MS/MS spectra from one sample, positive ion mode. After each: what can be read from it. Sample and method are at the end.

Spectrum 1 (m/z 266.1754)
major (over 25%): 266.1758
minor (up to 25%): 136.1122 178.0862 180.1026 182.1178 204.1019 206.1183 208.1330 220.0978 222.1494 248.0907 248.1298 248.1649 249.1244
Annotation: Neutral losses: H2O to 248.1649. Ion formula C15H24NO3+; adduct and structure open. A better scan would help confirm this. Observed at 95 s.

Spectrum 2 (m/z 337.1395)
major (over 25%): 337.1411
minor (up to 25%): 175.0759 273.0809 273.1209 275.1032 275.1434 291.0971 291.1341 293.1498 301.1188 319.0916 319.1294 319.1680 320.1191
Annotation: Neutral losses: H2O to 319.1294, 2 H2O to 301.1188, CH2O2 to 291.1341, C2H6O to 291.0971. Ion formula probably C16H21N2O6+. Estimated probability 0.73. Observed at 98 s.

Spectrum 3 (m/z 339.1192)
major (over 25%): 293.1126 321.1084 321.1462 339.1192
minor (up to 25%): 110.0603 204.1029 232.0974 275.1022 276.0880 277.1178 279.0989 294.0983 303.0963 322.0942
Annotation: Neutral losses: H2O to 321.1084, C2H4O2 to 279.0989, CH2O2 + H2O to 275.1022. Ion C15H19N2O7+, likely [M+H]+ of C15H18N2O7; structure open. Estimated probability 0.86. Observed at 91 s.

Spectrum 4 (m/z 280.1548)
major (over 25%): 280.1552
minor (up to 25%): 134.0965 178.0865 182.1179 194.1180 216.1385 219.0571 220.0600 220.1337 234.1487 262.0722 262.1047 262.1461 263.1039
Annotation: Neutral losses: CH2O2 to 234.1487, C2H4O2 to 220.1337, CH2O2 + H2O to 216.1385, C6H10O4 to 134.0965. Peaks explained: 234.1487 C14H20NO2+, 134.0965 C9H12N+. Ion formula probably C15H22NO4+. Estimated probability 0.58. Observed at 107 s.

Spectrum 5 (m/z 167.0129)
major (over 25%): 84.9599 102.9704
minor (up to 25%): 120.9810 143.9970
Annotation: Likely inorganic or metal-containing ion. Estimated probability 0.80. Observed at 101 s.

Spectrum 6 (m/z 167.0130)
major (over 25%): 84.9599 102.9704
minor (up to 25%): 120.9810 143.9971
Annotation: Likely inorganic or metal-containing ion. Estimated probability 0.80. Observed at 107 s.

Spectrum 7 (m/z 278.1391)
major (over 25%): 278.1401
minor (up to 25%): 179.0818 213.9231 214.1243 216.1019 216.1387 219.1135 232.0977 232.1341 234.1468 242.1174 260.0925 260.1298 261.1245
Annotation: Neutral losses: H2O to 260.1298, CH2O2 to 232.1341, C2H6O to 232.0977, CH2O2 + H2O to 214.1243. Ion formula C15H20NO4+; adduct and structure open. A better scan would help confirm this. Observed at 95 s.

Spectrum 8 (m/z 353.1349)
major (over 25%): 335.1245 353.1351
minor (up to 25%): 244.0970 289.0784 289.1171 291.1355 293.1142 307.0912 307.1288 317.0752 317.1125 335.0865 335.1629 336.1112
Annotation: Neutral losses: H2O to 335.1245, CH2O2 to 307.1288, C2H4O2 to 293.1142. Ion formula probably C16H21N2O7+. Estimated probability 0.60. Observed at 92 s.

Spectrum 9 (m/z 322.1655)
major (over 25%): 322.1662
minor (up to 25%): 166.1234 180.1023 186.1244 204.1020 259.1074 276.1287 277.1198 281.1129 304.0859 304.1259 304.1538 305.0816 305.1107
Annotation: Ion formula C17H24NO5+; adduct and structure open. A better scan would help confirm this. Observed at 91 s.

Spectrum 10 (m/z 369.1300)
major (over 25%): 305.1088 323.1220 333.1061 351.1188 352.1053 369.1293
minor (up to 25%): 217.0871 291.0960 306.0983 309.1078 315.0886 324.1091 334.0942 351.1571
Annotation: Neutral losses: H2O to 351.1188, H2O + NH3 to 334.0942, CH3NO to 324.1091. Ion formula probably C16H21N2O8+. A better scan would help confirm this. Estimated probability 0.89. Observed at 106 s.

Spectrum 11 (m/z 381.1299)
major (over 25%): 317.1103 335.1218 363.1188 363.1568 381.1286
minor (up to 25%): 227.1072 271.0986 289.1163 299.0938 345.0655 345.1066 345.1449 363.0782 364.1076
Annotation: Neutral losses: H2O to 363.1188. Ion formula C17H21N2O8+; adduct and structure open. A better scan would help confirm this. Estimated probability 0.90. Observed at 107 s.

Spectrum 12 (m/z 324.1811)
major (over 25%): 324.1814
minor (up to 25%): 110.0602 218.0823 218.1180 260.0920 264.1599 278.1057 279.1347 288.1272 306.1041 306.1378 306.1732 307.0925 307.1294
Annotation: Neutral losses: C2H4O2 to 264.1599. Ion formula probably C17H26NO5+. A better scan would help confirm this. Observed at 96 s.

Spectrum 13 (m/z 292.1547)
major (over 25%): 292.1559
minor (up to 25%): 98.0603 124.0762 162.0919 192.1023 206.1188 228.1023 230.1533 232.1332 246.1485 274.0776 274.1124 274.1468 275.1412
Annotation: Neutral losses: CH2O2 to 246.1485, C2H4O2 to 232.1332. Ion C16H22NO4+, likely [M+H]+ of C16H21NO4; structure open. Observed at 91 s.

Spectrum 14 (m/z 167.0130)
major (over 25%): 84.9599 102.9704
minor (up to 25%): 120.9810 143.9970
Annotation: Likely inorganic or metal-containing ion. Estimated probability 0.80. Observed at 95 s.

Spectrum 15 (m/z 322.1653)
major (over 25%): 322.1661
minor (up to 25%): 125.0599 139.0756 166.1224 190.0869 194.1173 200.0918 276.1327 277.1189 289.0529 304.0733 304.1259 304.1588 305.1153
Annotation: Peaks explained: 200.0918 C9H14NO4+, 194.1173 C11H16NO2+, 125.0599 C7H9O2+. Ion C17H24NO5+, likely [M+H]+ of C17H23NO5; structure open. Observed at 100 s.

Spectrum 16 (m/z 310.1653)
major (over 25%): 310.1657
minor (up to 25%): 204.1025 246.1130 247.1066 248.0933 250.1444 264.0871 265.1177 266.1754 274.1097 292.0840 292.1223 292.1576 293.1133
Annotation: Neutral losses: CO2 to 266.1754, C2H4O2 to 250.1444. Ion formula probably C16H24NO5+. Observed at 90 s.

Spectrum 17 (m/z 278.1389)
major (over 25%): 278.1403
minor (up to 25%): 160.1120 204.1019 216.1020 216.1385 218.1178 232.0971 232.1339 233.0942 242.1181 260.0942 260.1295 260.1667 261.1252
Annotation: Neutral losses: H2O to 260.1295, CH2O2 to 232.1339, C2H6O to 232.0971, C2H4O2 to 218.1178. Fragment formulas: 232.1339 C14H18NO2+, 216.1020 C13H14NO2+. Ion formula C15H20NO4+; adduct and structure open. Observed at 104 s.

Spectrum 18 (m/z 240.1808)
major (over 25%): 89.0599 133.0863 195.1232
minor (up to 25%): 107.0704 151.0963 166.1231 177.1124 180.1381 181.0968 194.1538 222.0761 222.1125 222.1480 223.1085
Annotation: Neutral losses: C2H7N to 195.1232. Ion C10H26NO5+, likely [M+NH4]+ of C10H22O5; structure open. Likely class: Organooxygen compounds. A better scan would help confirm this. Estimated probability 0.78. Observed at 97 s.
Candidates for C10H22O5 [M+NH4]+, with the chance of each: 3,6,9,12-Tetraoxatetradecan-1-ol, CCOCCOCCOCCOCCO 0.35; other 0.65

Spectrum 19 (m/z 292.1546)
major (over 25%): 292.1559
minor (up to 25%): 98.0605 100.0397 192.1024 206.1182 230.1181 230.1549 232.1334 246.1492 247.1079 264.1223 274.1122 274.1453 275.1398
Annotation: Neutral losses: H2O to 274.1453, CH2O2 to 246.1492, C2H4O2 to 232.1334. Ion C16H22NO4+, likely [M+H]+ of C16H21NO4; structure open. Estimated probability 0.71. Observed at 97 s.
Candidates for C16H21NO4 [M+H]+, with the chance of each: O=C1CC2CC3C(=O)C4(O)N5CCCC13C4(C2)C(O)CC5 0.15; O=C1C=C2C(O)(CCCN3CCC4=CCC(O)CC423)CO1 0.10; other 0.75

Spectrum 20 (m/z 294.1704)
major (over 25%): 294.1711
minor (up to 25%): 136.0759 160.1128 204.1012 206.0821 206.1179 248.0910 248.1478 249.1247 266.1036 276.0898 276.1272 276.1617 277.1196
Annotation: Ion formula probably C16H24NO4+. Observed at 106 s.

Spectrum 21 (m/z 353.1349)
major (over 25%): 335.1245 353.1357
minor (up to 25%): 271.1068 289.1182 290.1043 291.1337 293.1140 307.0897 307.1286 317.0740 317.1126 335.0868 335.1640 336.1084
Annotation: Neutral losses: NH3 to 336.1084, H2O to 335.1245, CH2O2 to 307.1286, CH2O2 + H2O to 289.1182. Ion formula probably C16H21N2O7+. Estimated probability 0.85. Observed at 98 s.

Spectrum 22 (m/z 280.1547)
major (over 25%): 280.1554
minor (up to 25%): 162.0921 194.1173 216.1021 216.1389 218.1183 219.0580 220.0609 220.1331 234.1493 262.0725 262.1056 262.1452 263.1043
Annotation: Neutral losses: H2O to 262.1452, CH2O2 to 234.1493, C2H4O2 to 220.1331, CH2O2 + H2O to 216.1389. Ion formula probably C15H22NO4+. Observed at 88 s.

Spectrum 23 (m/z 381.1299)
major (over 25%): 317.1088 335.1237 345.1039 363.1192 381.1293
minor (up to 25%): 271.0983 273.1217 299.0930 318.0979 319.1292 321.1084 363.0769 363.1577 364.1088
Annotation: Neutral losses: H2O to 363.1192, CH2O2 to 335.1237, C2H4O2 to 321.1084. Ion formula probably C17H21N2O8+. A better scan would help confirm this. Estimated probability 0.77. Observed at 100 s.

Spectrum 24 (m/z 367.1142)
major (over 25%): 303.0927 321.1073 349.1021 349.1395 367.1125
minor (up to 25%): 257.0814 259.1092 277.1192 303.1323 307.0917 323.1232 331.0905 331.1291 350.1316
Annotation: Assigned ions: 323.1232 C15H19N2O6+, 277.1192 C14H17N2O4+, 257.0814 C15H13O4+. Ion formula C16H19N2O8+; adduct and structure open. Observed at 93 s.

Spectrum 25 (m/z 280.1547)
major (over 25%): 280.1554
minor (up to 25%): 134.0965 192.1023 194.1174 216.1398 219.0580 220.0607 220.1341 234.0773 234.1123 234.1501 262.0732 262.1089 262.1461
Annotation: Neutral losses: CH2O2 to 234.1501, C2H4O2 to 220.1341, CH2O2 + H2O to 216.1398, C6H10O4 to 134.0965. Ion formula probably C15H22NO4+. Estimated probability 0.76. Observed at 94 s.

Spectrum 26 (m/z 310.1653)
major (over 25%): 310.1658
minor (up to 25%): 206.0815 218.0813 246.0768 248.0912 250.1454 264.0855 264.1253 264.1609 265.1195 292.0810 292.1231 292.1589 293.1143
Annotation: Neutral losses: CH2O2 to 264.1609, C2H4O2 to 250.1454. Ion formula probably C16H24NO5+. Observed at 96 s.

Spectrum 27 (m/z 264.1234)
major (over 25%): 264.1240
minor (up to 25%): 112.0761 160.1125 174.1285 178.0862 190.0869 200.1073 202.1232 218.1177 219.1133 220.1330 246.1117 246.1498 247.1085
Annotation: Neutral losses: CO2 to 220.1330, CH2O2 to 218.1177, CH2O2 + H2O to 200.1073. Ion formula C14H18NO4+; adduct and structure open. Estimated probability 1.00. Observed at 98 s.

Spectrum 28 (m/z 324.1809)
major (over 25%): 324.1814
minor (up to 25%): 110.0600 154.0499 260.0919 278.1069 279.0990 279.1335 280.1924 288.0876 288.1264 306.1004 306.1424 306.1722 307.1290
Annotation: Neutral losses: CO2 to 280.1924. Ion formula probably C17H26NO5+. A better scan would help confirm this. Observed at 105 s.

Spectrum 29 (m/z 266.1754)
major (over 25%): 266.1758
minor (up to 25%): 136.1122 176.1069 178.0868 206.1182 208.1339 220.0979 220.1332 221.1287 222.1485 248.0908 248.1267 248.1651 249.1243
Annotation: Neutral losses: H2O to 248.1651, C2H6O to 220.1332. Assigned ions: 248.1651 C15H22NO2+, 208.1339 C12H18NO2+. Ion formula probably C15H24NO3+. Estimated probability 0.75. Observed at 100 s.

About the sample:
Source given for the study: environmental samples
Mass spectrometer: Q Exactive
Study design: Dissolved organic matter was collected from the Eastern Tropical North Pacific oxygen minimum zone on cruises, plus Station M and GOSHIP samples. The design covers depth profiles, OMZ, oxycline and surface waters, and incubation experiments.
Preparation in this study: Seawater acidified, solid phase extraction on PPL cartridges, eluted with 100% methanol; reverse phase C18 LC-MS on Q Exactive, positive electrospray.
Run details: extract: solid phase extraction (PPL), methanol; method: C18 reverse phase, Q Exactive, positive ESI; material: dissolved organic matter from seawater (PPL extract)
Title: Lab ETNP 2017 and 2018
Accession: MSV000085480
